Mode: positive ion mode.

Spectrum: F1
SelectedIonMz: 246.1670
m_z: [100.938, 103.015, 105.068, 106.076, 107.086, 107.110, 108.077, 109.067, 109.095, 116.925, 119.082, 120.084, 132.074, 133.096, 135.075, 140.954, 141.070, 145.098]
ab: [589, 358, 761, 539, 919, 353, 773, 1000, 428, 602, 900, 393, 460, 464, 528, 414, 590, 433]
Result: No confident match or formula. It comes off at 20.9 min.

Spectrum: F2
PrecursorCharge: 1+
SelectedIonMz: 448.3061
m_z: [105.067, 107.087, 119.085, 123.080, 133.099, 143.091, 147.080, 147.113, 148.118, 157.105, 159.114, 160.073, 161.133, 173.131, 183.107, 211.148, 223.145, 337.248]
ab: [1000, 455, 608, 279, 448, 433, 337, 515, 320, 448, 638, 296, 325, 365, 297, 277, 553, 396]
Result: Tentative composition C26H42NO5+. Much of the strong signal is not assigned to this ion. It comes off at 20.9 min.

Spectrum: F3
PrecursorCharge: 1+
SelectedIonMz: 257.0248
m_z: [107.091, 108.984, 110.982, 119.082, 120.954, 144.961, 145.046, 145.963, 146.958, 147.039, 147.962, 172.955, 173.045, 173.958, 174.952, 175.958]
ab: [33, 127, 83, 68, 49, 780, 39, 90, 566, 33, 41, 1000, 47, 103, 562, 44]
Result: Likely inorganic or metal-containing ion. Confidence 0.80. It comes off at 21.1 min.

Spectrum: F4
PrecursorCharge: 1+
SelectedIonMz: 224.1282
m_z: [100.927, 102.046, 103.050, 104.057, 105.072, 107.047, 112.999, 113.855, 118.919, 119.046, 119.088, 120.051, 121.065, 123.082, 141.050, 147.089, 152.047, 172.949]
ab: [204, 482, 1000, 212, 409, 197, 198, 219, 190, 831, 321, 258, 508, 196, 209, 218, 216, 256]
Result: Tentative composition C12H18NO3+. Much of the strong signal is not assigned to this ion. It comes off at 20.6 min.

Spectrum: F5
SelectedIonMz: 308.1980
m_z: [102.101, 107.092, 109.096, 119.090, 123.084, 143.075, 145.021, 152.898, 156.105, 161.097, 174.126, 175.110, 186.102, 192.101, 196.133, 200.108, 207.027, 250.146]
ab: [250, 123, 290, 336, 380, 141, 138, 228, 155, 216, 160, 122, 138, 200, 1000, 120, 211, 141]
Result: Not annotated. It comes off at 21.2 min.

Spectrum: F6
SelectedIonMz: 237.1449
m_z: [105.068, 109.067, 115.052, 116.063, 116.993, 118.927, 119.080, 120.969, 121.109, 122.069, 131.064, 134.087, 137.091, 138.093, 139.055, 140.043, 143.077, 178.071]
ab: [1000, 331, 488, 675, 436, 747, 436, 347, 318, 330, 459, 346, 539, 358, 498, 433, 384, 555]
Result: Neutral losses: C3H9N to 178.071. It comes off at 21.0 min.

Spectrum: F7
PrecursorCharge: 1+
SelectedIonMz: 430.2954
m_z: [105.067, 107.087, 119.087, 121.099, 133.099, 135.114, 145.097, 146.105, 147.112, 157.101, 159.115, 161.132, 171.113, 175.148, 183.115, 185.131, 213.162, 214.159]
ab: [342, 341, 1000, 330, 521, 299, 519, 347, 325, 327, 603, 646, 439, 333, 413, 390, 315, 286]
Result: Fragments with one fitting formula: 171.113 C8H15N2O2+, 157.101 C12H13+, 145.097 C6H13N2O2+. It comes off at 21.2 min.

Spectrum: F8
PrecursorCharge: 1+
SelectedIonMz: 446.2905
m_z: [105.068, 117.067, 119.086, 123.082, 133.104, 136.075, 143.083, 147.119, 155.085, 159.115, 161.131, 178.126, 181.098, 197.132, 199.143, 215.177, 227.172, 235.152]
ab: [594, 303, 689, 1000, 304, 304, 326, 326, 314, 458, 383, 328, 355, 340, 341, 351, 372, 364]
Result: Tentative composition C26H40NO5+. Much of the strong signal is not assigned to this ion. It comes off at 20.8 min.

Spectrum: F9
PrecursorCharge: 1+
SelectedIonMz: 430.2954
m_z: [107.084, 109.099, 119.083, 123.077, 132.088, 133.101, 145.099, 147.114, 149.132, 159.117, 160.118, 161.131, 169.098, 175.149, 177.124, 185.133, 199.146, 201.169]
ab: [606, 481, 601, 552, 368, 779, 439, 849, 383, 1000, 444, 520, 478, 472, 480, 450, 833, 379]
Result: The ion is C26H40NO4+. This scan alone may not settle the call. Much of the strong signal is not assigned to this ion. It comes off at 20.8 min.

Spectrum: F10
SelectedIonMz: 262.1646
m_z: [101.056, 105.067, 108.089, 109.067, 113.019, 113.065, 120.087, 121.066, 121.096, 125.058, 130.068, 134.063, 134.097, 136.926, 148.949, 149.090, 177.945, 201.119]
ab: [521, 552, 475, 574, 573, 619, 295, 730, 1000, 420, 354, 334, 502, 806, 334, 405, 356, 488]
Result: No annotation. It comes off at 20.6 min.

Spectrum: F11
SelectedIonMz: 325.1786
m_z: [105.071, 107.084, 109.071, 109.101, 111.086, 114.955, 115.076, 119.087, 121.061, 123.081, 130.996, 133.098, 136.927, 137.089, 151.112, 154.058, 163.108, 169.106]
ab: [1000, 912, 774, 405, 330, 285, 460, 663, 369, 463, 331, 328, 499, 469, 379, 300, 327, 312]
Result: Fragments with one fitting formula: 163.108 C6H15N2O3+, 151.112 C10H15O+. It comes off at 20.9 min.

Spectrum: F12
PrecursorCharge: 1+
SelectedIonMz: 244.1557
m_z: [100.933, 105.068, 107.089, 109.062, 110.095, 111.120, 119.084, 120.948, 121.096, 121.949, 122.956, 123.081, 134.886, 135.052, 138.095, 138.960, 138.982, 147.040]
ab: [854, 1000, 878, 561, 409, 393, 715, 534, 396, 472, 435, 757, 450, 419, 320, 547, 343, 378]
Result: Unassigned. It comes off at 21.2 min.

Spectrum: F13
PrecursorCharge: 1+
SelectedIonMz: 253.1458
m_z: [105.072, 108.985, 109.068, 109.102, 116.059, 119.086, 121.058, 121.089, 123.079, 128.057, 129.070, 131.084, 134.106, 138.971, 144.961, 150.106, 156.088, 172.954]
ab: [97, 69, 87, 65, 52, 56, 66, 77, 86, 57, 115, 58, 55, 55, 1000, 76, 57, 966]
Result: Fragments with one fitting formula: 119.086 C9H11+. It comes off at 21.3 min.

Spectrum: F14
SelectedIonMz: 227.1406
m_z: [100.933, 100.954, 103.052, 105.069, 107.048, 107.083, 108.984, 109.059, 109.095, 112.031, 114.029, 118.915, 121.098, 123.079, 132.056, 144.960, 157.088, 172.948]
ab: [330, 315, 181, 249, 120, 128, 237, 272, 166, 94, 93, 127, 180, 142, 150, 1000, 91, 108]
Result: No confident match or formula. It comes off at 20.7 min.

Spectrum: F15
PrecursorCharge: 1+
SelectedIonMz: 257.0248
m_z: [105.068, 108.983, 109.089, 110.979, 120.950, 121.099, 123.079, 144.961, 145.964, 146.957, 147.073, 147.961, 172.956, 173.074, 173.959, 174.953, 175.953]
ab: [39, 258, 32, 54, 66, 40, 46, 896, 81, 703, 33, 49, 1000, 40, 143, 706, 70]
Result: Likely inorganic or metal-containing ion. Confidence 0.80. It comes off at 20.6 min.

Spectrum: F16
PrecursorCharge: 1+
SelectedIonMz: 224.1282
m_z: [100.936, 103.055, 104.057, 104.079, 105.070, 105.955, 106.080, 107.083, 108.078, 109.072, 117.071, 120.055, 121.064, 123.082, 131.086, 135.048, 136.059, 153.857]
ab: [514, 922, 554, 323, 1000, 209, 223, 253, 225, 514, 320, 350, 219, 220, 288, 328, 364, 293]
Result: Tentative composition C12H18NO3+. Much of the strong signal is not assigned to this ion. It comes off at 21.1 min.

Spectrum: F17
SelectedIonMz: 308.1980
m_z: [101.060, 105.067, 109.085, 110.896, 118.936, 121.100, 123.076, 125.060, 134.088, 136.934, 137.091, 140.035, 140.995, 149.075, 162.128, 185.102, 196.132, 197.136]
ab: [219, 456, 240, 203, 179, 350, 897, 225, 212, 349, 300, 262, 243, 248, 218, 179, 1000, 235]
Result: Fragments with one fitting formula: 162.128 C11H16N+, 125.060 C7H9O2+, 101.060 C5H9O2+. It comes off at 20.7 min.

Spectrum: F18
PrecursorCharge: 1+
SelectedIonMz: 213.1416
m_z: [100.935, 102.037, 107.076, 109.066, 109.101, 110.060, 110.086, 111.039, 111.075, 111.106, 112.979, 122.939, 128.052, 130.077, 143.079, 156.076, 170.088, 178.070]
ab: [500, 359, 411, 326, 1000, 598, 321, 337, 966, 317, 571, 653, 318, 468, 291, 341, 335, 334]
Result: Fragments with one fitting formula: 109.101 C8H13+. It comes off at 21.1 min.

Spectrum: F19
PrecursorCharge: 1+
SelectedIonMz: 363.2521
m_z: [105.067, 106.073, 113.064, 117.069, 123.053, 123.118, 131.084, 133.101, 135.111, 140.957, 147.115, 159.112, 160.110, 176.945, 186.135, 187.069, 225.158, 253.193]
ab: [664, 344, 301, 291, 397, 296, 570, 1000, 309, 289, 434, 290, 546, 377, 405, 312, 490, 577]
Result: Tentative composition C20H36NaO4+. This scan alone may not settle the call. Much of the strong signal is not assigned to this ion. It comes off at 20.8 min.

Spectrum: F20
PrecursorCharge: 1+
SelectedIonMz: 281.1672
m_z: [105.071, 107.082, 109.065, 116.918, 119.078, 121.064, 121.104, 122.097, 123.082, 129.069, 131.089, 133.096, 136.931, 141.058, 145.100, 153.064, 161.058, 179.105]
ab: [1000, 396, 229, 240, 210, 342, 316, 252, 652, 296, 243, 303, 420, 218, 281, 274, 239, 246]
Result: Fragments with one fitting formula: 122.097 C8H12N+, 109.065 C7H9O+. It comes off at 21.0 min.

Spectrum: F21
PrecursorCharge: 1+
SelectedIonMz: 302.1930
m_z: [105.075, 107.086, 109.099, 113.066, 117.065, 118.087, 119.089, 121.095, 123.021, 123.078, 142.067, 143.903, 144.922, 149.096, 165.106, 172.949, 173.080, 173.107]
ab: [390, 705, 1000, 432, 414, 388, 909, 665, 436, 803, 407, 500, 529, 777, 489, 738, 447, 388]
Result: No confident match or formula. It comes off at 20.6 min.

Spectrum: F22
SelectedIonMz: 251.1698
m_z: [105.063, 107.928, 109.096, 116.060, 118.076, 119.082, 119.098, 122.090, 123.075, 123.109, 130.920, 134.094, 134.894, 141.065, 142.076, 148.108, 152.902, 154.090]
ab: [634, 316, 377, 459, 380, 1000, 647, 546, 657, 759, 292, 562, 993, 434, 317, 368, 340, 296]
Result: Fragments with one fitting formula: 148.108 C5H14N3O2+. It comes off at 20.8 min.

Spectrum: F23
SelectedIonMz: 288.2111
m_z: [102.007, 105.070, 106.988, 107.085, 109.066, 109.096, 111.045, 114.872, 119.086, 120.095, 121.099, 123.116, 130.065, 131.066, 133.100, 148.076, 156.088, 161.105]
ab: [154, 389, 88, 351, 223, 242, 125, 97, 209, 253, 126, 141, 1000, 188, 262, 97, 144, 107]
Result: No confident match or formula. It comes off at 20.7 min.

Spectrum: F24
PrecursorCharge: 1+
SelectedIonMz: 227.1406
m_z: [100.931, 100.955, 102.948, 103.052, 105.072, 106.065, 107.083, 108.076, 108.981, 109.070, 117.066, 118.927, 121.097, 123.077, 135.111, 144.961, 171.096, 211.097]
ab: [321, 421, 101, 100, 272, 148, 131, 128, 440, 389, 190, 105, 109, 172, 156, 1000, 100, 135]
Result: Fragments with one fitting formula: 117.066 C4H9N2O2+, 106.065 C7H8N+. It comes off at 21.1 min.

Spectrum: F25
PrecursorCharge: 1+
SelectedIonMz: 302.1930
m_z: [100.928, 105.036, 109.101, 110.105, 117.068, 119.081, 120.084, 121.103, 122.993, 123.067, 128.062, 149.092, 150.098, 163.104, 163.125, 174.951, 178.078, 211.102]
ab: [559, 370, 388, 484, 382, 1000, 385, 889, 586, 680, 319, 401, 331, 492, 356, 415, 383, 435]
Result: Fragments with one fitting formula: 109.101 C8H13+. It comes off at 21.2 min.

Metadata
Listed for the study as a whole: rat, mouse
Instrument: 6530 QTOF/MS
Preparation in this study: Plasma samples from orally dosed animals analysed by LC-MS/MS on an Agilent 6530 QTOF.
Material: plasma
Time: 2 h
Study: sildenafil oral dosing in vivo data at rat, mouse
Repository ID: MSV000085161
